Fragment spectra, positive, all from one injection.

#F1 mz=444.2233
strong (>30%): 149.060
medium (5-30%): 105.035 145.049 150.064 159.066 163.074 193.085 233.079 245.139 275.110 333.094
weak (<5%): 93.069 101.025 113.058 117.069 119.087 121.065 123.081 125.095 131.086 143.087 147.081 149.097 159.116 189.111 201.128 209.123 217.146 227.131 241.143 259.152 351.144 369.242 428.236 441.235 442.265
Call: Ion C21H34NO9+, likely [M+NH4]+ of C21H30O9; structure open. This scan alone may not settle the call. (p = 0.72). Retention 5.1 min.
Peaks: 245.139 C12H21O5+; 241.143 C13H21O4+; 193.085 C11H13O3+; 159.066 C7H11O4+; 149.060 C9H9O2+; 147.081 C10H11O+; 145.049 C6H9O4+; 131.086 C10H11+; 105.035 C7H5O+

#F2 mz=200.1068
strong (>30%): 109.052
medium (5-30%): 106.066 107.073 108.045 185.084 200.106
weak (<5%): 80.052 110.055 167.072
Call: [M+H]+ of C13H13NO; a weak lead is 3-(4-methylanilino)phenol, Cc1ccc(Nc2cccc(O)c2)cc1 or something close to it. (p = 0.51). Retention 5.1 min.
Peaks: 200.106 precursor; 108.045 C6H6NO+; 106.066 C7H8N+

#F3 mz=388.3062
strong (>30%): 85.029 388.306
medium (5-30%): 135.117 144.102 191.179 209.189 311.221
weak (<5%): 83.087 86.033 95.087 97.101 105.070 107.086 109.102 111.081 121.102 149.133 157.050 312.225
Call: A weak lead: CAR 14:0;O, C21H41NO5, [M+H]+. (p = 0.82). Retention 5.1 min.
Peaks: 388.306 precursor; 311.221 C18H31O4+; 209.189 C14H25O+; 191.179 C14H23+; 144.102 C7H14NO2+; 135.117 C10H15+; 121.102 C9H13+; 105.070 C8H9+; 85.029 C4H5O2+

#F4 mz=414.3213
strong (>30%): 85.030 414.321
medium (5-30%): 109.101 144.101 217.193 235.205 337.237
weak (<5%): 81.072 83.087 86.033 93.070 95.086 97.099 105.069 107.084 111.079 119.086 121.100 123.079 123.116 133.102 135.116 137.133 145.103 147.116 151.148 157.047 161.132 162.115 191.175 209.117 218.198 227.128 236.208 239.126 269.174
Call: Ion formula probably C23H44NO5+. (p = 0.66). Retention 5.2 min.
Peaks: 414.321 precursor; 337.237 C20H33O4+; 235.205 C16H27O+; 227.128 C12H19O4+; 161.132 C12H17+; 147.116 C11H15+; 144.101 C7H14NO2+; 137.133 C10H17+; 135.116 C10H15+; 133.102 C10H13+; 123.116 C9H15+; 119.086 C9H11+; 109.101 C8H13+; 95.086 C7H11+; 85.030 C4H5O2+; 83.087 C6H11+; 81.072 C6H9+

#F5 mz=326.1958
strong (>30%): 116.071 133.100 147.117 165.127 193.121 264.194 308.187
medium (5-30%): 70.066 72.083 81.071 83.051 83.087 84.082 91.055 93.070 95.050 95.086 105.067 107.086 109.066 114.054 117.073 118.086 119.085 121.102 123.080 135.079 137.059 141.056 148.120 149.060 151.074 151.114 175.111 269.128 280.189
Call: Ion C17H28NO5+, likely [M+H]+ of C17H27NO5; structure open. This scan alone may not settle the call. (p = 0.74). Retention 5.2 min.
Peaks: 308.187 C17H26NO4+; 280.189 C16H26NO3+; 193.121 C12H17O2+; 175.111 C12H15O+; 165.127 C11H17O+; 151.114 C10H15O+; 149.060 C9H9O2+; 147.117 C11H15+; 141.056 C7H9O3+; 137.059 C8H9O2+; 135.079 C9H11O+; 133.100 C10H13+; 123.080 C8H11O+; 121.102 C9H13+; 119.085 C9H11+; 118.086 C5H12NO2+; 116.071 C5H10NO2+; 114.054 C5H8NO2+; 109.066 C7H9O+; 107.086 C8H11+; 95.086 C7H11+; 95.050 C6H7O+; 93.070 C7H9+; 91.055 C7H7+; 84.082 C5H10N+; 83.087 C6H11+; 83.051 C5H7O+; 81.071 C6H9+; 72.083 C4H10N+; 70.066 C4H8N+

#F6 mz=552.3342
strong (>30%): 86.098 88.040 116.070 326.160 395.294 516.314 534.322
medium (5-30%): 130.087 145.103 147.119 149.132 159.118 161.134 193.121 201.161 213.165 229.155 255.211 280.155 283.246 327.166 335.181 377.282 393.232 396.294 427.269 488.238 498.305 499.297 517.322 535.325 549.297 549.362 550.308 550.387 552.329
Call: Ion formula probably C30H50NO6S+. This scan alone may not settle the call. (p = 0.82). Retention 5.2 min.
Peaks: 534.322 C30H48NO5S+; 516.314 C30H46NO4S+; 498.305 C30H44NO3S+; 427.269 C27H39O2S+; 395.294 C27H39O2+; 377.282 C27H37O+; 326.160 C16H24NO6+; 280.155 C15H22NO4+; 255.211 C19H27+; 213.165 C16H21+; 193.121 C12H17O2+; 161.134 C12H17+; 159.118 C12H15+; 149.132 C11H17+; 147.119 C11H15+; 145.103 C11H13+; 130.087 C6H12NO2+; 116.070 C5H10NO2+; 88.040 C3H6NO2+; 86.098 C5H12N+

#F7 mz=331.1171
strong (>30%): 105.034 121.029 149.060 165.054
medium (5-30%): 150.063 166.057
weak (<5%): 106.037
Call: Ion C18H19O6+, likely [M+H]+ of C18H18O6; structure open. Class: Benzene and substituted derivatives. This scan alone may not settle the call. (p = 0.87). Retention 5.2 min.
Peaks: 165.054 C9H9O3+; 149.060 C9H9O2+; 121.029 C7H5O2+; 105.034 C7H5O+
Chance of each structure for C18H18O6 [M+H]+: O=C(OCCOCCOC(=O)c1ccc(O)cc1)c1ccccc1 (in silico): 0.14; O=C(OCCOCCOC(=O)c1ccccc1O)c1ccccc1 (in silico): 0.05; other: 0.81

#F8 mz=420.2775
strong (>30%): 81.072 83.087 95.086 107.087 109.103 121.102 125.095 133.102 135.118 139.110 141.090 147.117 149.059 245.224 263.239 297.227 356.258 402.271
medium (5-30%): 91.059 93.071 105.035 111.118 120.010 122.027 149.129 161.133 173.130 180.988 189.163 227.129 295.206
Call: Ion formula probably C24H38NO5+. This scan alone may not settle the call. (p = 0.69). Retention 5.3 min.
Peaks: 356.258 C23H34NO2+; 295.206 C21H27O+; 263.239 C18H31O+; 227.129 C12H19O4+; 189.163 C14H21+; 161.133 C12H17+; 149.059 C9H9O2+; 147.117 C11H15+; 141.090 C8H13O2+; 135.118 C10H15+; 133.102 C10H13+; 121.102 C9H13+; 111.118 C8H15+; 109.103 C8H13+; 107.087 C8H11+; 105.035 C7H5O+; 95.086 C7H11+; 93.071 C7H9+; 83.087 C6H11+; 81.072 C6H9+

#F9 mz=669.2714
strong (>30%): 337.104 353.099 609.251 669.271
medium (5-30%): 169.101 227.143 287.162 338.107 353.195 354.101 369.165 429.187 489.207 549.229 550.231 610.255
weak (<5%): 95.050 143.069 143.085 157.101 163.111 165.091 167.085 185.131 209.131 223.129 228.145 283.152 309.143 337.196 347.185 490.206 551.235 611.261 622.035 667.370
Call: Ion formula probably C30H46NaO15+. (p = 0.69). Retention 5.3 min.
Peaks: 669.271 precursor; 609.251 C28H42NaO13+; 489.207 C24H34NaO9+; 429.187 C22H30NaO7+; 369.165 C20H26NaO5+; 143.069 C5H12NaO3+; 95.050 C6H7O+

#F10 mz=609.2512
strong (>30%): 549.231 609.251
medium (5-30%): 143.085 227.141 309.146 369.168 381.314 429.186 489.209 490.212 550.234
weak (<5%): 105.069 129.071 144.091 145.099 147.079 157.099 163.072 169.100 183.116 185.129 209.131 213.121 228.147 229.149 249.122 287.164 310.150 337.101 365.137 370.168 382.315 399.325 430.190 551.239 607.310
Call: Ion C28H42NaO13+, likely [M+Na]+ of C28H42O13; structure open. This scan alone may not settle the call. (p = 0.90). Retention 5.3 min.
Peaks: 609.251 precursor; 549.231 C26H38NaO11+; 429.186 C22H30NaO7+; 369.168 C20H26NaO5+; 309.146 C18H22NaO3+; 227.141 C14H20NaO+; 129.071 C10H9+

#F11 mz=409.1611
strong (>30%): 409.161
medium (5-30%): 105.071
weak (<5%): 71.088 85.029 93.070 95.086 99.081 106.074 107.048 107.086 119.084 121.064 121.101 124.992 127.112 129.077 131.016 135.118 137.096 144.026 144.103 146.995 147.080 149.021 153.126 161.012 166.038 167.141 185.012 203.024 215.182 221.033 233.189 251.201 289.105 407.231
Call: Ion formula probably C22H26NaO6+. This scan alone may not settle the call. (p = 0.71). Retention 5.3 min.
Peaks: 409.161 precursor; 215.182 C16H23+; 153.126 C8H18NaO+; 149.021 C6H6NaO3+; 135.118 C10H15+; 127.112 C8H15O+; 121.101 C9H13+; 107.086 C8H11+; 105.071 C8H9+; 99.081 C6H11O+; 95.086 C7H11+; 93.070 C7H9+; 85.029 C4H5O2+; 71.088 C5H11+
Chance of each structure for C22H26O6 [M+Na]+: Cc1cccc(C2OC3COC(c4cccc(C)c4)OC3C(C(O)CO)O2)c1: 0.12; other: 0.88

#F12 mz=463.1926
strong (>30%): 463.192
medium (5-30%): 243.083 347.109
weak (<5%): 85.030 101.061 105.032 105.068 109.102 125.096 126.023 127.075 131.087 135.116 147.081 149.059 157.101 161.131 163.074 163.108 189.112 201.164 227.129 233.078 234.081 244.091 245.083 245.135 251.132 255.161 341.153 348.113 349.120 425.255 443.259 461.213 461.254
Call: Ion C22H32NaO9+, likely [M+Na]+ of C22H32O9; structure open. This scan alone may not settle the call. (p = 0.83). Retention 5.4 min.
Peaks: 463.192 precursor; 347.109 C16H20NaO7+; 245.083 C14H13O4+; 233.078 C11H14NaO4+; 189.112 C9H17O4+; 125.096 C8H13O+; 105.032 C5H6NaO+; 101.061 C5H9O2+

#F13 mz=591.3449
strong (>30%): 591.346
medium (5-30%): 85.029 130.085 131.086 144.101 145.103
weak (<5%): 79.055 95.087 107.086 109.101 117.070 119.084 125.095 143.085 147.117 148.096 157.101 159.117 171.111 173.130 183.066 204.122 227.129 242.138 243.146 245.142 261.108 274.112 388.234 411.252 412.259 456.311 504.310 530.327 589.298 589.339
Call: Ion C32H51N2O6S+, likely [M+H]+ of C32H50N2O6S; structure open. (p = 0.74). Retention 5.4 min.
Peaks: 591.346 precursor; 530.327 C31H48NO4S+; 504.310 C32H42NO4+; 388.234 C23H34NO2S+; 242.138 C12H20NO4+; 227.129 C12H19O4+; 204.122 C9H18NO4+; 183.066 C9H11O4+; 173.130 C8H17N2O2+; 159.117 C12H15+; 157.101 C12H13+; 148.096 C6H14NO3+; 147.117 C11H15+; 144.101 C7H14NO2+; 143.085 C11H11+; 130.085 C6H12NO2+; 119.084 C9H11+; 117.070 C9H9+; 109.101 C8H13+; 107.086 C8H11+; 95.087 C7H11+; 85.029 C4H5O2+; 79.055 C6H7+

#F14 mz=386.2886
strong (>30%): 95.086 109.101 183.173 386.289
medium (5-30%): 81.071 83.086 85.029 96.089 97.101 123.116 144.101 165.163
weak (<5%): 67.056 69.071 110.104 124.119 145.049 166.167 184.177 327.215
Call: Ion C21H40NO5+, likely [M+H]+ of C21H39NO5; structure open. (p = 0.85). Retention 5.5 min.
Peaks: 386.289 precursor; 327.215 C18H31O5+; 183.173 C12H23O+; 165.163 C12H21+; 145.049 C6H9O4+; 144.101 C7H14NO2+; 123.116 C9H15+; 109.101 C8H13+; 97.101 C7H13+; 95.086 C7H11+; 85.029 C4H5O2+; 83.086 C6H11+; 81.071 C6H9+; 67.056 C5H7+

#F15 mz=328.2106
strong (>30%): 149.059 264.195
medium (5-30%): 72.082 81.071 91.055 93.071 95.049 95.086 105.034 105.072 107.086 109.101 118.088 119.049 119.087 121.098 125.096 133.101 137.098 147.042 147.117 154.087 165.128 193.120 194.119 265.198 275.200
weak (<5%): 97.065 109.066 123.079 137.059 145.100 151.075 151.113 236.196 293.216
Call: The ion is C17H30NO5+. This scan alone may not settle the call. (p = 0.97). Retention 5.5 min.
Peaks: 264.195 C16H26NO2+; 194.119 C11H16NO2+; 165.128 C11H17O+; 154.087 C8H12NO2+; 151.113 C10H15O+; 151.075 C9H11O2+; 149.059 C9H9O2+; 147.117 C11H15+; 145.100 C11H13+; 137.098 C9H13O+; 137.059 C8H9O2+; 133.101 C10H13+; 125.096 C8H13O+; 123.079 C8H11O+; 119.087 C9H11+; 119.049 C8H7O+; 118.088 C5H12NO2+; 109.101 C8H13+; 109.066 C7H9O+; 107.086 C8H11+; 105.072 C8H9+; 105.034 C7H5O+; 97.065 C6H9O+; 95.086 C7H11+; 95.049 C6H7O+; 93.071 C7H9+; 91.055 C7H7+; 81.071 C6H9+; 72.082 C4H10N+

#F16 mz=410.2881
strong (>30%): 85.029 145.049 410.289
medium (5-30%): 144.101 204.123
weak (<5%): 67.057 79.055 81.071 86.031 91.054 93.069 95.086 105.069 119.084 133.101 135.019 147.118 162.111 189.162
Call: A weak lead: CAR 16:3;O, C23H39NO5, [M+H]+. (p = 0.58). Retention 5.5 min.
Peaks: 410.289 precursor; 204.123 C9H18NO4+; 145.049 C6H9O4+; 144.101 C7H14NO2+; 133.101 C10H13+; 105.069 C8H9+; 95.086 C7H11+; 91.054 C7H7+; 85.029 C4H5O2+; 81.071 C6H9+

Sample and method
Species: Homo sapiens
Mass spectrometer: maXis
Preparation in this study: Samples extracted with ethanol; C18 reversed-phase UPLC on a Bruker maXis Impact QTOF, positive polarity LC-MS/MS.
Clinical group: healthy late preterm infant
Material: feces
Method: C18 RP-UPLC maXis Impact positive mode
Tags: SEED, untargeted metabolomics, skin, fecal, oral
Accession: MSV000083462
